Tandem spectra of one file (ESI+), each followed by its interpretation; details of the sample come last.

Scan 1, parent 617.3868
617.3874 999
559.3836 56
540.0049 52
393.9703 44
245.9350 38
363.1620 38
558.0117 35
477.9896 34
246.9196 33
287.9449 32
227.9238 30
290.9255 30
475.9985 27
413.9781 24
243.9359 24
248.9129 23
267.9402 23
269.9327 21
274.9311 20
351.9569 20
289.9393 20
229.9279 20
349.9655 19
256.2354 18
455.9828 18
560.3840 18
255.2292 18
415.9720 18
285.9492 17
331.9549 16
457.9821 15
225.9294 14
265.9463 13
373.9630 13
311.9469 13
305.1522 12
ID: Tentative composition C30H58NaO11+. This scan alone may not settle the call. Retention time: 6.9 min.

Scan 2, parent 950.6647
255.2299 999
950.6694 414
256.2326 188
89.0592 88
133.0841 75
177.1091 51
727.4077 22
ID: Likely CCCCCCCCCCCCCC(=O)OCCOCCOCCOCCOCCOCCOCCOCCOCCOCCOCCOCCOCCOCCOCCOCCO or a close isomer (C46H92O18, [M+NH4]+). Likely class: Fatty Acyls. Retention time: 6.8 min.
Peaks:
89.0592 C4H9O2+
133.0841 C6H13O3+
177.1091 C8H17O4+
255.2299 C16H31O2+
Candidates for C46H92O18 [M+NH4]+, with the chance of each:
CCCCCCCCCCCCCC(=O)OCCOCCOCCOCCOCCOCCOCCOCCOCCOCCOCCOCCOCCOCCOCCOCCO, p=73%
something else, p=27%

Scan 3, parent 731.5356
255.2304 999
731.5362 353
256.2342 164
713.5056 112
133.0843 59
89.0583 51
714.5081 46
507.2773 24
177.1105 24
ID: Tentative composition C37H77O13+. The selected precursor is its M+2 isotope peak. Retention time: 6.9 min.

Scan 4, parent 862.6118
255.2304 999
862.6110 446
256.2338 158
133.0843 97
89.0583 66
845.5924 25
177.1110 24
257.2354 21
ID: Likely CCCCCCCCCCCCCC(=O)OCCOCCOCCOCCOCCOCCOCCOCCOCCOCCOCCOCCOCCOCCO or a close isomer (C42H84O16, [M+NH4]+). Retention time: 6.9 min.
Peaks:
89.0583 C4H9O2+
133.0843 C6H13O3+
255.2304 C16H31O2+
862.6110 C42H88NO16+ (precursor)
Candidates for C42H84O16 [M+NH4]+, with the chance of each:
CCCCCCCCCCCCCC(=O)OCCOCCOCCOCCOCCOCCOCCOCCOCCOCCOCCOCCOCCOCCO, p=78%
something else, p=22%

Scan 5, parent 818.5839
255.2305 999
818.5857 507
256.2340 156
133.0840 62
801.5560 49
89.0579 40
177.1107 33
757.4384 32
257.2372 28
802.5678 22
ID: Likely CCCCCCCCCCCCCC(=O)OCCOCCOCCOCCOCCOCCOCCOCCOCCOCCOCCOCCOCCO or a close isomer (C40H80O15, [M+NH4]+). Likely class: Fatty Acyls. Retention time: 6.9 min.
Peaks:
133.0840 C6H13O3+
255.2305 C16H31O2+
801.5560 C40H81O15+
Candidates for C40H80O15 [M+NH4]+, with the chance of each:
CCCCCCCCCCCCCC(=O)OCCOCCOCCOCCOCCOCCOCCOCCOCCOCCOCCOCCOCCO, p=78%
something else, p=22%

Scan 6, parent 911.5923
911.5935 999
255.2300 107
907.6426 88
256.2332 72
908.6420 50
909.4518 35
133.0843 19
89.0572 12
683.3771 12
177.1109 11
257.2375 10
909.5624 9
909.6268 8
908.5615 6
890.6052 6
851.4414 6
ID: Likely CCCCCCCCCCCCCC(=O)OCCOCCOCCOCCOCCOCCOCCOCCOCCOCCOCCOCCOCCOCCOCCO or a close isomer (C44H88O17, [M+Na]+). Retention time: 6.8 min.

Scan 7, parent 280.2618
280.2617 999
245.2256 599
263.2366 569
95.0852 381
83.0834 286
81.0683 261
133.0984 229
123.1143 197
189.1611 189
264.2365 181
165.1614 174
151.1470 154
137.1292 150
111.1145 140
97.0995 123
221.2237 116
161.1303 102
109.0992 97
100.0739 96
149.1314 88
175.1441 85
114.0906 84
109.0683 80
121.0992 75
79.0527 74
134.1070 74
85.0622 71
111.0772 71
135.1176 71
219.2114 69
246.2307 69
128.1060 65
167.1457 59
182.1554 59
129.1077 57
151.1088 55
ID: Probably FA 18:2 amide, C18H33NO, as [M+H]+. Retention time: 6.8 min.
Peaks:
79.0527 C6H7+
81.0683 C6H9+
83.0834 C6H11+
85.0622 C5H9O+
95.0852 C7H11+
97.0995 C7H13+
100.0739 C5H10NO+
109.0992 C8H13+
111.1145 C8H15+
114.0906 C6H12NO+
121.0992 C9H13+
123.1143 C9H15+
128.1060 C7H14NO+
133.0984 C10H13+
137.1292 C10H17+
149.1314 C11H17+
151.1088 C10H15O+
151.1470 C11H19+
165.1614 C12H21+
221.2237 C16H29+
245.2256 C18H29+
263.2366 C18H31O+
280.2617 C18H34NO+ (precursor)

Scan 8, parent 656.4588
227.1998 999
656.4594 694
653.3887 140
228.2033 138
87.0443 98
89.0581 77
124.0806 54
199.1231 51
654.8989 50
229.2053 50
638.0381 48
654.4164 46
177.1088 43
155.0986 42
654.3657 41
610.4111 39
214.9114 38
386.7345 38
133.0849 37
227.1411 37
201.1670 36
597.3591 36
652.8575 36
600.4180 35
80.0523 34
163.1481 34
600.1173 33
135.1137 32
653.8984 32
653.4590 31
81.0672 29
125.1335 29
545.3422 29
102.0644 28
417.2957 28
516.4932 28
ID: Tentative composition C32H66NO12+. This scan alone may not settle the call. Retention time: 6.8 min.
Peaks:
87.0443 C4H7O2+
89.0581 C4H9O2+
177.1088 C8H17O4+
227.1998 C14H27O2+

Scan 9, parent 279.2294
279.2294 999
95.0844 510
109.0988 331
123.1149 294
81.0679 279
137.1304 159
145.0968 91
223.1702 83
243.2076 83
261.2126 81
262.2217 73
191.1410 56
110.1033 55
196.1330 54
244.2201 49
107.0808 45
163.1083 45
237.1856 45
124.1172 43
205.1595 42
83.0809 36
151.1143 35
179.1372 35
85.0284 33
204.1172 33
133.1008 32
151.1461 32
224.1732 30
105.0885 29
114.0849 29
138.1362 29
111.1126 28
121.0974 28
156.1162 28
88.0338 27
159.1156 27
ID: Tentative composition C18H31O2+. Retention time: 7.0 min.
Peaks:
81.0679 C6H9+
85.0284 C4H5O2+
95.0844 C7H11+
105.0885 C5H13O2+
109.0988 C8H13+
123.1149 C9H15+
133.1008 C10H13+
137.1304 C10H17+
151.1461 C11H19+
163.1083 C11H15O+
191.1410 C13H19O+
243.2076 C18H27+
279.2294 C18H31O2+ (precursor)

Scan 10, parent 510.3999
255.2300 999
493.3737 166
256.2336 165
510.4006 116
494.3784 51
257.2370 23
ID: Tentatively CCCCCCCCCCCCCC(=O)OCCOCCOCCOCCOCCOCCO or a related isomer (C26H52O8, [M+NH4]+). Likely class: Fatty Acyls. Retention time: 7.0 min.
Peaks:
255.2300 C16H31O2+
493.3737 C26H53O8+
510.4006 C26H56NO8+ (precursor)
Candidates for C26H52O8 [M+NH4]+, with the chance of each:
CCCCCCCCCCCCCC(=O)OCCOCCOCCOCCOCCOCCO, p=60%
something else, p=40%

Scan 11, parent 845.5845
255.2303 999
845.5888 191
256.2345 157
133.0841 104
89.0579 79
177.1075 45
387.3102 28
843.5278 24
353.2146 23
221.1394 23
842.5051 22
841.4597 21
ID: Tentatively CCCCCCCCCCCCCC(=O)OCCOCCOCCOCCOCCOCCOCCOCCOCCOCCOCCOCCOCCOCCO or a related isomer (C42H84O16, [M+H]+). Retention time: 6.9 min.
Peaks:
89.0579 C4H9O2+
133.0841 C6H13O3+
255.2303 C16H31O2+
Candidates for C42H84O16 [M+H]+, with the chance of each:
CCCCCCCCCCCCCC(=O)OCCOCCOCCOCCOCCOCCOCCOCCOCCOCCOCCOCCOCCOCCO, p=61%
something else, p=39%

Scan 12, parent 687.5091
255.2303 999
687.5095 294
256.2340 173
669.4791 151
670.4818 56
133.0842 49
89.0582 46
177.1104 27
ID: Tentative composition C35H73O12+. The selected precursor is its M+2 isotope peak. Retention time: 6.9 min.

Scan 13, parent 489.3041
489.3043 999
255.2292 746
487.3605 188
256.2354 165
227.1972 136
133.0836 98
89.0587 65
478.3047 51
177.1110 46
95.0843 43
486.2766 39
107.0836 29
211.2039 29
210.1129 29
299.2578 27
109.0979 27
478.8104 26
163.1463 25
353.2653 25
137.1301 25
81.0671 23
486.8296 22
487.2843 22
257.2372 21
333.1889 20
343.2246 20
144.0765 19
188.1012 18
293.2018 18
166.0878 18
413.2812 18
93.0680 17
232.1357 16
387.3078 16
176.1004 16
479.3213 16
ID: Low-mass fragments fit 89.0587 C4H9O2+. Ranked ion formulas (unconfirmed): C25H45O9+, score 0.31. Retention time: 6.8 min.

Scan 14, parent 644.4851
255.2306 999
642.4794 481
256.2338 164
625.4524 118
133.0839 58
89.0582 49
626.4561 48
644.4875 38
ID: Tentative composition C34H71KNO7+. This ion alone may not settle the call. Retention time: 6.9 min.
Peaks:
255.2306 C16H31O2+

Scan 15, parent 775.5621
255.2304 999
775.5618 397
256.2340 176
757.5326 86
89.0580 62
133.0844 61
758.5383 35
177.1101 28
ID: Tentative composition C39H81O14+. The selected precursor is its M+2 isotope peak. Retention time: 6.9 min.

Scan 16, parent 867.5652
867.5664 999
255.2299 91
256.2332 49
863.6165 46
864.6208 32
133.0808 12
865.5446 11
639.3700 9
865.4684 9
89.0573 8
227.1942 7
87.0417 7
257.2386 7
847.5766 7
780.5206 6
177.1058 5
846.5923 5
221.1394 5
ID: Tentative composition C42H84NaO16+. This ion alone may not settle the call. Retention time: 6.9 min.

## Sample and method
Organism: Homo sapiens
Mass spectrometer: maXis
Study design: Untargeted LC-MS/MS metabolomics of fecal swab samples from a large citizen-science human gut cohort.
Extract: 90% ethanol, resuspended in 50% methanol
Material: feces
Clinical group: unhealthy (not otherwise specified)
Project: AmericanGut3K dataset
MassIVE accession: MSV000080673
